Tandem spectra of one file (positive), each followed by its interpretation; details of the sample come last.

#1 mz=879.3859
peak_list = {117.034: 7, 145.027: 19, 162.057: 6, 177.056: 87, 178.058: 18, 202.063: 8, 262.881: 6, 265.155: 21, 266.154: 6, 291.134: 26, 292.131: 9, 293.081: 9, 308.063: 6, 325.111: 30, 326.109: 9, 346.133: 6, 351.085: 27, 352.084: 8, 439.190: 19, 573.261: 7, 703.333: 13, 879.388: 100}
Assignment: Ion C48H55N4O12+, likely [M+H]+ of C48H54N4O12; structure open. Confidence 0.82. It comes off at 246 s.

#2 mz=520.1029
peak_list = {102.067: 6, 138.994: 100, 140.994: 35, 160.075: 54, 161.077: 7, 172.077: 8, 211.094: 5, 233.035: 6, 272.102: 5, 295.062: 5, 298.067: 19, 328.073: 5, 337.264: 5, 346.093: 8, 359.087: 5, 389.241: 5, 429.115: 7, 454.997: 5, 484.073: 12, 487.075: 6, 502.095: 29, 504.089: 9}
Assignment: Ion formula probably C24H23ClNO10+. Confidence 0.56. It comes off at 237 s.
Possible structures for C24H22ClNO10 [M+H]+ (probability): Cc1c(CC(=O)OC2OC(C(=O)O)C(O)C(O)C2O)c2cc(O)ccc2n1C(=O)c1ccc(Cl)cc1 (in silico), p=0.10; COc1ccc2c(c1)c(CC(=O)OC1OC(C(=O)O)C(O)C(O)C1O)cn2C(=O)c1ccc(Cl)cc1, p=0.06; none of these, p=0.84

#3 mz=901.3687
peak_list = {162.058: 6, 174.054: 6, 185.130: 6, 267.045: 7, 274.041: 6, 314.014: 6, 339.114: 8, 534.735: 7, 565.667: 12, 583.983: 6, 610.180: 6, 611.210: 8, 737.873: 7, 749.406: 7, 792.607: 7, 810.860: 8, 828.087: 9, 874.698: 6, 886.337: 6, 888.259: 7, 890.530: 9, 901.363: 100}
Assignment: Ion C48H54N4NaO12+, likely [M+Na]+ of C48H54N4O12; structure open. Another ion of the same compound would help confirm this. Confidence 0.81. It comes off at 246 s.

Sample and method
Source: Homo sapiens
Mass spectrometer: impact
Preparation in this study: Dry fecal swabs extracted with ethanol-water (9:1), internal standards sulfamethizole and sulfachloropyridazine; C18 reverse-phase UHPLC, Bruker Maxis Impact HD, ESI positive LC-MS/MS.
Sample metadata: material: feces; extract: ethanol-water (9:1); method: C18 reverse phase, ESI positive, Maxis Impact HD; clinical group: healthy; time: day 12
Project: Malawi Legume Study
Keywords: Stool, metabolomics
Repository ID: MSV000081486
